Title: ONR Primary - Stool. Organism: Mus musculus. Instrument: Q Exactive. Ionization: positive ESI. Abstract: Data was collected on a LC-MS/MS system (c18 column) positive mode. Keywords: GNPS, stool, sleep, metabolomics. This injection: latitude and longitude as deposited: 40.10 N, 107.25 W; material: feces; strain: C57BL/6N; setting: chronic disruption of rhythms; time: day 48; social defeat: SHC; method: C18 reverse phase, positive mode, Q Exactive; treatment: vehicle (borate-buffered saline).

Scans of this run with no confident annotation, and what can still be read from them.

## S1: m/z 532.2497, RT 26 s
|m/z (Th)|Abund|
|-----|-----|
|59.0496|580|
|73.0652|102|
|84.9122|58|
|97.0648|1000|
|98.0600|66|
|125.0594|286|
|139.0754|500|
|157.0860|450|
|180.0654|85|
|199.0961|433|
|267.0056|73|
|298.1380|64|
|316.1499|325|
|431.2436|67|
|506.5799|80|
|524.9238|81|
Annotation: Candidate ion formulas, none certain: C26H39NNaO9+, score 0.21. Small ions: 157.0860 C8H13O3+, 139.0754 C8H11O2+, 125.0594 C7H9O2+, 98.0600 C5H8NO+, 97.0648 C6H9O+, 73.0652 C4H9O+, 59.0496 C3H7O+.

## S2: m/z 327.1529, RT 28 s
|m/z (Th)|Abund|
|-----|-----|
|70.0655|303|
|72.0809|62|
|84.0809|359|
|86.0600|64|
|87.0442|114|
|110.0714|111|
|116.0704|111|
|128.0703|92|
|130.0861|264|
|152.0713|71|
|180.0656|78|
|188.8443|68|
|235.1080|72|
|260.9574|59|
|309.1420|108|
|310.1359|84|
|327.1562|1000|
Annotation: Candidate ion formulas, none certain: C13H24N2NaO6+, score 0.16. Losses from the precursor: H2O to 309.1420. Small ions: 130.0861 C6H12NO2+, 128.0703 C6H10NO2+, 116.0704 C5H10NO2+, 110.0714 C5H8N3+, 87.0442 C4H7O2+, 86.0600 C4H8NO+, 84.0809 C5H10N+, 72.0809 C4H10N+, 70.0655 C4H8N+. Often a marker: 110.0714 (histidine immonium), 84.0809 (lysine or pipecolate immonium), 70.0655 (proline immonium); isomers are possible.

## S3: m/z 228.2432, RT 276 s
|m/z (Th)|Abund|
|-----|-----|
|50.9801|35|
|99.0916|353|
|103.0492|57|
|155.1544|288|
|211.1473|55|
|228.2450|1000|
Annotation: Candidate ion formulas, none certain: C13H30N3+, score 0.50. If right, neutral C13H29N3, [M+H]+. If C13H30N3+: peaks explained: 155.1544 C9H19N2+, 99.0916 C5H11N2+.

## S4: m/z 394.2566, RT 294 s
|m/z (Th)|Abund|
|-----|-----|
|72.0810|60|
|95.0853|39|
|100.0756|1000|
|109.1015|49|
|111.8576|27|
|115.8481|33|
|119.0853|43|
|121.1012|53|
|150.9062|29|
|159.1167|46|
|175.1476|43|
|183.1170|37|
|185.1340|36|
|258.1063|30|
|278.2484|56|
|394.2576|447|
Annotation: Small ions: 121.1012 C9H13+, 100.0756 C5H10NO+, 72.0810 C4H10N+.

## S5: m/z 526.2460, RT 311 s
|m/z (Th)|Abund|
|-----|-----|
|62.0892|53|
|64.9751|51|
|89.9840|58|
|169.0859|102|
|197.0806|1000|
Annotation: Best ion formula, uncertain: C26H40NO8S+. A better scan would help confirm this. Confidence 0.79.
Peaks: m/z 197.0806 C10H13O4+; m/z 169.0859 C9H13O3+

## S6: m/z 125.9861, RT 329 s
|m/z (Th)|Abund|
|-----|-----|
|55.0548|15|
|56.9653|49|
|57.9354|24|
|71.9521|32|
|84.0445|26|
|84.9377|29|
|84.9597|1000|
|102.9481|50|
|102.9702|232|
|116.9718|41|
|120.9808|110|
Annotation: Reads as inorganic or metal-containing ion. Confidence 0.80.

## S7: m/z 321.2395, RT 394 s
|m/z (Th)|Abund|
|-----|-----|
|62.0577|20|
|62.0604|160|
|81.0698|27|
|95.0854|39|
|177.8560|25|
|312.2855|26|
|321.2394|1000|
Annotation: Small ions: 95.0854 C7H11+, 81.0698 C6H9+, 62.0604 C2H8NO+.

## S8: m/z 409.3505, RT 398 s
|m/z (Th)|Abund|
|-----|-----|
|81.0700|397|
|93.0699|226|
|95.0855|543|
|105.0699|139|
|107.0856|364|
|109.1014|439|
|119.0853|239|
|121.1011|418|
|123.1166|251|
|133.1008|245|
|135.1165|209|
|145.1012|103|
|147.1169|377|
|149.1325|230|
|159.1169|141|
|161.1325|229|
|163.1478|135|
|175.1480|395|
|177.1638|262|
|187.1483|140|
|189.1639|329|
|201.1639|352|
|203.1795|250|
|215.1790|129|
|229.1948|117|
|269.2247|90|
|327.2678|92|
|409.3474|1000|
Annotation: Candidate ion formulas, none certain: C26H49OS+, score 0.24. Small ions: 163.1478 C12H19+, 161.1325 C12H17+, 159.1169 C12H15+, 149.1325 C11H17+, 147.1169 C11H15+, 145.1012 C11H13+, 135.1165 C10H15+, 133.1008 C10H13+, 123.1166 C9H15+, 121.1011 C9H13+, 119.0853 C9H11+, 109.1014 C8H13+, 107.0856 C8H11+, 105.0699 C8H9+, 95.0855 C7H11+, 93.0699 C7H9+, 81.0700 C6H9+.

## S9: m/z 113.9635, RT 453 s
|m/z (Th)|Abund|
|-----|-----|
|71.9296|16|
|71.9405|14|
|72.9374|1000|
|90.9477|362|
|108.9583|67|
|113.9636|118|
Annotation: Reads as iron adduct ion (FeC2H4NO+). Confidence 0.97.

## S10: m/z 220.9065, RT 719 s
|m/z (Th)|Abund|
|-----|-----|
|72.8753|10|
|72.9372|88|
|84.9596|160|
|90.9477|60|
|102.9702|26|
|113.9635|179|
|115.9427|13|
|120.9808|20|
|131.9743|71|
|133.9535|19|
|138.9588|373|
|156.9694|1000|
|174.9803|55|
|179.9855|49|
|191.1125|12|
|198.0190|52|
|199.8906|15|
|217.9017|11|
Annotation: Reads as inorganic or metal-containing ion. Confidence 0.80.
